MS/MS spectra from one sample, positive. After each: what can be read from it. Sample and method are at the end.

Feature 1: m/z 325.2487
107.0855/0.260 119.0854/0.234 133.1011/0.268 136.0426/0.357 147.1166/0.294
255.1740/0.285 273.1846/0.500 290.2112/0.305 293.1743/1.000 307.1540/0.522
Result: Precursor loses H2O + NH3 to 290.2112. Tentative composition C18H33N2O3+. This spectrum alone may not be enough to confirm it. (p = 0.65). Retention 7.0 min.

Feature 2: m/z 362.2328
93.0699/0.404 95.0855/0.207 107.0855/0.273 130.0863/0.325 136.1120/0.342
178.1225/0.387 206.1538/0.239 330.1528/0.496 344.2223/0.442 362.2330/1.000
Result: Precursor loses H2O to 344.2223. Likely formula C21H31NO4 ([M+H]+, ion C21H32NO4+). (p = 0.78). Retention 7.0 min.

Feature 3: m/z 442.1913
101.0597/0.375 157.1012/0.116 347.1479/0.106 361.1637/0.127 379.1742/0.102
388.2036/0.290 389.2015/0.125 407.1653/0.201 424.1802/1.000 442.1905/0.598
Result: Precursor loses H2O to 424.1802. Fragments with one fitting formula: 157.1012 C12H13+, 101.0597 C5H9O2+. Retention 6.7 min.

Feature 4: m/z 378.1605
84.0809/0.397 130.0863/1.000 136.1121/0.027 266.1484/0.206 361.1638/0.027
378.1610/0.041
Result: Fragments with one fitting formula: 130.0863 C6H12NO2+, 84.0809 C5H10N+. Commonly read as 84.0809 (lysine or pipecolate immonium), though other structures fit. Candidate ion formulas, none certain: C12H28NO12+ 0.57. Retention 7.6 min.

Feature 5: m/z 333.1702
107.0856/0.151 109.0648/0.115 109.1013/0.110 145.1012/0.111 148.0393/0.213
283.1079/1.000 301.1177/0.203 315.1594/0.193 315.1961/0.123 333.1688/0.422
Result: Precursor loses H2O to 315.1594. Peaks explained: 315.1594 C19H23O4+, 145.1012 C11H13+, 109.1013 C8H13+, 109.0648 C7H9O+, 107.0856 C8H11+. Tentative composition C19H25O5+. Retention 7.5 min.

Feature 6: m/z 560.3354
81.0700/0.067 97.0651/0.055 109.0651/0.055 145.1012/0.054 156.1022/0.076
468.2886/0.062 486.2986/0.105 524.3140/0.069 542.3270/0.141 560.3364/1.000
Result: Precursor loses 2 H2O to 524.3140. Fragments with one fitting formula: 156.1022 C8H14NO2+, 145.1012 C11H13+, 109.0651 C7H9O+, 97.0651 C6H9O+, 81.0700 C6H9+. Retention 7.8 min.

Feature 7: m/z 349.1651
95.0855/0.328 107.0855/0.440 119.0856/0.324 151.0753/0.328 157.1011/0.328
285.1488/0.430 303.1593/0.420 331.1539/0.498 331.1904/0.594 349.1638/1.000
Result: Precursor loses H2O to 331.1539, CH2O2 to 303.1593, CH2O2 + H2O to 285.1488. Main product ions: 331.1539 C19H23O5+, 107.0855 C8H11+. Likely formula C19H24O6 ([M+H]+, ion C19H25O6+). (p = 0.83). Retention 6.9 min.

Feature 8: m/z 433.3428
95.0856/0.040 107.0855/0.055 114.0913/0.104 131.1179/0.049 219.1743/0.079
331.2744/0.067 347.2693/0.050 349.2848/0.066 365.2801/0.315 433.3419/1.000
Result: Precursor loses C5H8 to 365.2801. Fragment formulas: 365.2801 C21H37N2O3+, 114.0913 C6H12NO+. Tentative composition C26H45N2O3+. (p = 0.82). Retention 6.5 min.

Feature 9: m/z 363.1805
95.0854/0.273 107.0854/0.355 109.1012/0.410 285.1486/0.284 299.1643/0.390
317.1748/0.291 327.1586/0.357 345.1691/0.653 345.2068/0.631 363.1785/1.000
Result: Precursor loses H2O to 345.1691, 2 H2O to 327.1586, CH2O2 to 317.1748, CH2O2 + H2O to 299.1643. Main product ions: 345.1691 C20H25O5+, 299.1643 C19H23O3+, 109.1012 C8H13+. Likely formula C20H26O6 ([M+H]+, ion C20H27O6+). (p = 0.78). Retention 7.4 min.

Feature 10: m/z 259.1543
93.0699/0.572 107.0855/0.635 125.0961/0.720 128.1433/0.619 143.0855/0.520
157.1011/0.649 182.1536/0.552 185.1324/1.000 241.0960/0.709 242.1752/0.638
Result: Tentative composition C13H23O5+. A better scan would help confirm this. (p = 0.80). Retention 6.5 min.

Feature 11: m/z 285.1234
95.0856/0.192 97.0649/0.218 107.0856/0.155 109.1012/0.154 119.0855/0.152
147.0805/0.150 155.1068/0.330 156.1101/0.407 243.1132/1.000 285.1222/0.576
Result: Precursor loses C2H2O to 243.1132. Fragments: 243.1132 C14H15N2O2+, 97.0649 C6H9O+. Tentative composition C16H17N2O3+. (p = 0.51). Retention 7.4 min.

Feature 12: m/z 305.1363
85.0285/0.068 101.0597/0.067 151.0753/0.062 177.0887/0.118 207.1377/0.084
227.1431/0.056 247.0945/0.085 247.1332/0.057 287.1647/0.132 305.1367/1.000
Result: Assigned ions: 247.0945 C12H16NaO4+, 207.1377 C13H19O2+, 177.0887 C9H14NaO2+, 151.0753 C9H11O2+, 101.0597 C5H9O2+, 85.0285 C4H5O2+. Likely formula C15H22O5 ([M+Na]+, ion C15H22NaO5+). (p = 0.99). Retention 6.6 min.

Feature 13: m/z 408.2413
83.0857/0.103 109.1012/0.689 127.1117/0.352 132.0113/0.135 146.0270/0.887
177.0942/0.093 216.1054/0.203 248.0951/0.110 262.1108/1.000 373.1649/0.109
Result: Peaks explained: 262.1108 C11H20NO4S+, 146.0270 C5H8NO2S+. Likely formula C19H37NO6S ([M+H]+, ion C19H38NO6S+). (p = 0.82). Retention 6.5 min.

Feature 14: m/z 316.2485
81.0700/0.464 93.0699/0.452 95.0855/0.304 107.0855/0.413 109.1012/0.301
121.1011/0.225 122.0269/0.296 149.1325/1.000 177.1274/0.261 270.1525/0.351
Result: Fragments: 149.1325 C11H17+, 81.0700 C6H9+. Tentative composition C17H34NO4+. (p = 0.78). Retention 7.2 min.

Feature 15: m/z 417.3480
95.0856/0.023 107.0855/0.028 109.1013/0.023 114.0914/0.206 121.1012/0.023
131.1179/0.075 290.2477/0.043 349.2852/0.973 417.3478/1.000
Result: Precursor loses C5H8 to 349.2852. Fragment formulas: 349.2852 C21H37N2O2+, 114.0914 C6H12NO+. Tentative composition C26H45N2O2+. (p = 0.75). Retention 7.5 min.

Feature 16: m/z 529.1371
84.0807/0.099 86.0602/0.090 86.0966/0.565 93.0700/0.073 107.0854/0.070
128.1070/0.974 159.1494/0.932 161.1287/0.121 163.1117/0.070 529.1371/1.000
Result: Fragments with one fitting formula: 163.1117 C11H15O+, 161.1287 C7H17N2O2+, 159.1494 C8H19N2O+, 128.1070 C7H14NO+, 93.0700 C7H9+, 86.0966 C5H12N+, 86.0602 C4H8NO+, 84.0807 C5H10N+. Commonly read as 86.0966 (leucine or isoleucine immonium), though other structures fit. Candidate ion formulas, none certain: C30H22N2NaO6+ 0.12. Retention 7.9 min.

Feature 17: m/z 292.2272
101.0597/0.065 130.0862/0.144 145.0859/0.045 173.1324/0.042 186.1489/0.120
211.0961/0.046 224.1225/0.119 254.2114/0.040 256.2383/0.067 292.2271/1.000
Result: Fragments with one fitting formula: 173.1324 C13H17+, 130.0862 C6H12NO2+, 101.0597 C5H9O2+. Retention 6.4 min.

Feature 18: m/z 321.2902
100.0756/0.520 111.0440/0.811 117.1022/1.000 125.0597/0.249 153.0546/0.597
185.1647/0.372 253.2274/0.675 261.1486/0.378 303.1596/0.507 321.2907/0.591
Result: Precursor loses C5H8 to 253.2274. Tentative composition C20H37N2O+. A better scan would help confirm this. (p = 0.83). Retention 6.6 min.

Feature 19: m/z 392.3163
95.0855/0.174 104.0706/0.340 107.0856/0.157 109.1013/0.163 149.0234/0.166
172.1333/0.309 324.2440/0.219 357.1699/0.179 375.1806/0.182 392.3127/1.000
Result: Candidate ion formulas, none certain: C24H42NO3+ 0.69. The first would be C24H41NO3 as [M+H]+. Assuming C24H42NO3+: peaks explained: 172.1333 C9H18NO2+, 104.0706 C4H10NO2+. Retention 7.8 min.

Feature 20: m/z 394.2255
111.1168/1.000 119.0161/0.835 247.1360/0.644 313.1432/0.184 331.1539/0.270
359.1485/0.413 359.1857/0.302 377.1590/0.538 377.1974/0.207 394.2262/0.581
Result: Fragments with one fitting formula: 111.1168 C8H15+. Candidate ion formulas, none certain: C18H36NO6S+ 0.25. Retention 6.6 min.

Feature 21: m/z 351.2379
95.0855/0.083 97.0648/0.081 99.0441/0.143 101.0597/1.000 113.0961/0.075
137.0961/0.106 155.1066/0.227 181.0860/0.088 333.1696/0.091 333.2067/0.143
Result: Tentative composition C17H35O7+. This ion alone may not settle the call. (p = 0.54). Retention 7.2 min.

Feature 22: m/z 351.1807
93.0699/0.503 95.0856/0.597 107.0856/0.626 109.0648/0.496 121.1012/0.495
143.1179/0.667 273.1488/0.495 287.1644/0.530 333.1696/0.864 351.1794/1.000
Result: Precursor loses H2O to 333.1696, CH2O2 + H2O to 287.1644. Fragment formulas: 333.1696 C19H25O5+, 107.0856 C8H11+, 95.0856 C7H11+. Likely formula C19H26O6 ([M+H]+, ion C19H27O6+). (p = 0.84). Retention 7.7 min.

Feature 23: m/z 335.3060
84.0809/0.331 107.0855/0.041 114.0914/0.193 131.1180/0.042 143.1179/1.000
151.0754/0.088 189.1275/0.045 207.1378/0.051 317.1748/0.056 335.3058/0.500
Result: Main product ions: 143.1179 C7H15N2O+, 131.1180 C6H15N2O+, 114.0914 C6H12NO+, 107.0855 C8H11+, 84.0809 C5H10N+. Likely formula C21H38N2O ([M+H]+, ion C21H39N2O+). (p = 0.75). Retention 7.7 min.
Candidates for C21H38N2O [M+H]+, with the chance of each: CC(=O)NCCCCNCC=C(C)CCC=C(C)CCC=C(C)C (in silico), p=0.12; not listed, p=0.88

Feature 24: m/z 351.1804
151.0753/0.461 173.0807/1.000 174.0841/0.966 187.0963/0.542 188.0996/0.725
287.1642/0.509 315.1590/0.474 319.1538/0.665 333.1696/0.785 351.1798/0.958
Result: Precursor loses H2O to 333.1696, CH4O to 319.1538, 2 H2O to 315.1590, CH2O2 + H2O to 287.1642. Fragment formulas: 333.1696 C19H25O5+, 319.1538 C18H23O5+, 315.1590 C19H23O4+, 287.1642 C18H23O3+, 187.0963 C9H15O4+, 173.0807 C8H13O4+. Likely formula C19H26O6 ([M+H]+, ion C19H27O6+). (p = 0.84). Retention 6.9 min.

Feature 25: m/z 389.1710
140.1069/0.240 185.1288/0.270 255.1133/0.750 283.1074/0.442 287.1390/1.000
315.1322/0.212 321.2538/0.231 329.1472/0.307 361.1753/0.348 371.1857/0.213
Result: Precursor loses CO to 361.1753. Fragment formulas: 287.1390 C16H19N2O3+, 255.1133 C15H15N2O2+. Likely formula C20H24N2O6 ([M+H]+, ion C20H25N2O6+). (p = 0.85). Retention 7.7 min.

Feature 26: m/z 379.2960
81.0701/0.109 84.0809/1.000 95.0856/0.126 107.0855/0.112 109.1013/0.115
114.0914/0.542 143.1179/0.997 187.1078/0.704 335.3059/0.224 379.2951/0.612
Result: Precursor loses CO2 to 335.3059. Peaks explained: 187.1078 C8H15N2O3+, 143.1179 C7H15N2O+, 114.0914 C6H12NO+, 84.0809 C5H10N+. Tentative composition C22H39N2O3+. (p = 0.56). Retention 7.6 min.

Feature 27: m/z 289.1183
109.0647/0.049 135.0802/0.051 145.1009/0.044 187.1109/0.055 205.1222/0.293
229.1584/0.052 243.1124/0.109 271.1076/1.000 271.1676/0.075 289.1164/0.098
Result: Precursor loses H2O to 271.1076, CH2O2 to 243.1124. Tentative composition C15H17N2O4+. This spectrum alone may not be enough to confirm it. (p = 0.76). Retention 7.0 min.

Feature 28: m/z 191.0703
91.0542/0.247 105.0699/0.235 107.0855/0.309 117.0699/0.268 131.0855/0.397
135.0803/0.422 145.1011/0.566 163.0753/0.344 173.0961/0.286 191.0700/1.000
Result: Precursor loses CO to 163.0753, C2H2O3 to 117.0699, C3H2O3 to 105.0699. Peaks explained: 163.0753 C10H11O2+, 135.0803 C9H11O+, 117.0699 C9H9+, 107.0855 C8H11+, 105.0699 C8H9+, 91.0542 C7H7+. Tentative composition C11H11O3+. (p = 0.82). Retention 6.8 min.

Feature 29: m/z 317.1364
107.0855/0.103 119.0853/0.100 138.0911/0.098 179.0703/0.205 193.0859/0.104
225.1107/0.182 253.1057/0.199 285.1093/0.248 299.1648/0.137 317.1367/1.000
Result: Precursor loses CH4O to 285.1093. Main product ions: 285.1093 C15H18NaO4+, 225.1107 C10H18NaO4+, 193.0859 C11H13O3+, 179.0703 C10H11O3+, 119.0853 C9H11+, 107.0855 C8H11+. Tentative composition C16H22NaO5+. (p = 0.81). Retention 7.3 min.

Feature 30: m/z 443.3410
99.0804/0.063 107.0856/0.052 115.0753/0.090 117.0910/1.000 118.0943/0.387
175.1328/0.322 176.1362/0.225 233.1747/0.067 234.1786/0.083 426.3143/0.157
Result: Precursor loses NH3 to 426.3143. [M+NH4]+ of C21H44O8; a weak lead is PPG (7), CC(O)COC(C)COC(C)COC(C)COC(C)COC(C)COC(C)CO or something close to it. The selected precursor is its M+1 isotope peak. (p = 0.64). Retention 7.0 min.

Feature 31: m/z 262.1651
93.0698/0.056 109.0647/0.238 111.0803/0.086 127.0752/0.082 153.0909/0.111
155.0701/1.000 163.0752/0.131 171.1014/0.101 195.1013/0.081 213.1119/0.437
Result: Precursor loses C3H9NO2 to 171.1014. Fragments: 213.1119 C11H17O4+, 163.0752 C10H11O2+, 153.0909 C9H13O2+, 109.0647 C7H9O+. Likely formula C12H20O5 ([M+NH4]+, ion C12H24NO5+). (p = 0.99). Retention 6.5 min.

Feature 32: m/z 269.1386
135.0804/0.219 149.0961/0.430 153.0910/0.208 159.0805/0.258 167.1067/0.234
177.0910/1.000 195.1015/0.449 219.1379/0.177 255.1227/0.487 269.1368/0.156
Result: Peaks explained: 255.1227 C13H19O5+, 195.1015 C11H15O3+, 177.0910 C11H13O2+, 149.0961 C10H13O+. Likely formula C14H20O5 ([M+H]+, ion C14H21O5+). (p = 0.88). Retention 7.4 min.

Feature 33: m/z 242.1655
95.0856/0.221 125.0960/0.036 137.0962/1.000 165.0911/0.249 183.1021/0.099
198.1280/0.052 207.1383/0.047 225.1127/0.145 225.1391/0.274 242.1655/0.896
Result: Precursor loses NH3 to 225.1391. Fragments with one fitting formula: 95.0856 C7H11+. Retention 7.6 min.

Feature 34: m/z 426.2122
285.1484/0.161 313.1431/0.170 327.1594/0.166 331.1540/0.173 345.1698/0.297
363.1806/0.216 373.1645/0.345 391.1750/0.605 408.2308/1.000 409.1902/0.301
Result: Precursor loses H2O + NH3 to 391.1750. Peaks explained: 391.1750 C21H27O7+, 373.1645 C21H25O6+, 363.1806 C20H27O6+, 345.1698 C20H25O5+. Likely formula C21H28O8 ([M+NH4]+, ion C21H32NO8+). (p = 0.94). Retention 6.4 min.

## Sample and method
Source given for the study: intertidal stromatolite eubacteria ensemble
Acquired on: Q Exactive
Study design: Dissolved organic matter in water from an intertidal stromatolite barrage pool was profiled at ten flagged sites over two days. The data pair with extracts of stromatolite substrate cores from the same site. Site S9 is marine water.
Site: S9
Material: pool water (dissolved organic matter)
Setting: marine water
Extract: methanol (100%)
Method: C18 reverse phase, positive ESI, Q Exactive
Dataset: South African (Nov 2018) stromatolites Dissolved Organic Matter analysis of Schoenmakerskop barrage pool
